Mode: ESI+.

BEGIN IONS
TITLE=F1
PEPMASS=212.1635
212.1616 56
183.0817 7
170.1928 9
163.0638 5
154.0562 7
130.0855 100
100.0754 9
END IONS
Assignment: Fragments with one fitting formula: 100.0754 C5H10NO+. Formula candidates: C12H22NO2+ 0.22. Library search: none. It comes off at 783 s.

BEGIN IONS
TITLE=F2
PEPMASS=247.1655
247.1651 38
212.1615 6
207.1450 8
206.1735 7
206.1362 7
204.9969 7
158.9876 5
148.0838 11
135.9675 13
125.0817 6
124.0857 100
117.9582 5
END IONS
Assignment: Ion formula probably C12H19N6+. This scan alone may not settle the call. Estimated probability 0.90. It comes off at 781 s.
Fragment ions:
124.0857: C6H10N3+
125.0817: C5H9N4+
247.1651: precursor

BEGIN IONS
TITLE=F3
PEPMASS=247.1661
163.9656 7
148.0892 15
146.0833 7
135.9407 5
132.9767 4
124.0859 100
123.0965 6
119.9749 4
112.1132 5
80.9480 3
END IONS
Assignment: Ion formula probably C12H19N6+. This scan alone may not settle the call. Estimated probability 0.90. It comes off at 779 s.
Fragment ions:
124.0859: C6H10N3+

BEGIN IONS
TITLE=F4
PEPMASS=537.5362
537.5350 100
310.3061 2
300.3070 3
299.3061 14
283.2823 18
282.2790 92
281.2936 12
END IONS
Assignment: [M+H]+ of C34H68N2O2; a weak lead is N-[2-(hexadecanoylamino)ethyl]hexadecanamide, CCCCCCCCCCCCCCCC(=O)NCCNC(=O)CCCCCCCCCCCCCCC or something close to it. Estimated probability 0.68. It comes off at 777 s.
Possible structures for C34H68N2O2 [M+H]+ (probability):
N-[2-(hexadecanoylamino)ethyl]hexadecanamide, CCCCCCCCCCCCCCCC(=O)NCCNC(=O)CCCCCCCCCCCCCCC (0.68)
something else (0.32)
Fragment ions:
281.2936: C18H37N2+
282.2790: C18H36NO+
299.3061: C18H39N2O+
537.5350: precursor

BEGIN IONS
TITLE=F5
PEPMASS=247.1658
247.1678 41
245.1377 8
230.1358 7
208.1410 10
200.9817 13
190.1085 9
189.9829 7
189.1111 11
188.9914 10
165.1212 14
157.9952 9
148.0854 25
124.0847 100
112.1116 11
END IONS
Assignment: Ion formula probably C12H19N6+. This scan alone may not settle the call. Much of the strong signal is not assigned to this ion. It comes off at 782 s.

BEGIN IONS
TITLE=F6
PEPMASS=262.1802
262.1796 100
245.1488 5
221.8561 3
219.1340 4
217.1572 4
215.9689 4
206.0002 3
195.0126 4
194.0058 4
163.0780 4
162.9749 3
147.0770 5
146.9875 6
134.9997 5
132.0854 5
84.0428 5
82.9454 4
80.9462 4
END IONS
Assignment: Ion formula probably C16H24NO2+. This scan alone may not settle the call. It comes off at 789 s.

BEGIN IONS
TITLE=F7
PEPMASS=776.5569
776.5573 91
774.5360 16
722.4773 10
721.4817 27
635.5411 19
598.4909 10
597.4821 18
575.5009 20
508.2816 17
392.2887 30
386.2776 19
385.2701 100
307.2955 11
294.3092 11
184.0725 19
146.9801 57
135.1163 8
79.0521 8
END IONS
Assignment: The ion is C45H79NO7P+. It comes off at 777 s.

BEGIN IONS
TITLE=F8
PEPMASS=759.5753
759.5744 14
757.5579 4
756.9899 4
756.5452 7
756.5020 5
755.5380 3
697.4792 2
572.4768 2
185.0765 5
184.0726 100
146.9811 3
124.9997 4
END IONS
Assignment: Lipid PC 34:2 (C42H80NO8P, [M+H]+); chains and positions are not fixed. The selected precursor is its M+1 isotope peak. Estimated probability 0.90. It comes off at 788 s.

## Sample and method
Organism or sample type: Mus musculus
Acquired on: maXis
Health: autism spectrum disorder model
Project: CalTech murine model autism study 1st set
Tags: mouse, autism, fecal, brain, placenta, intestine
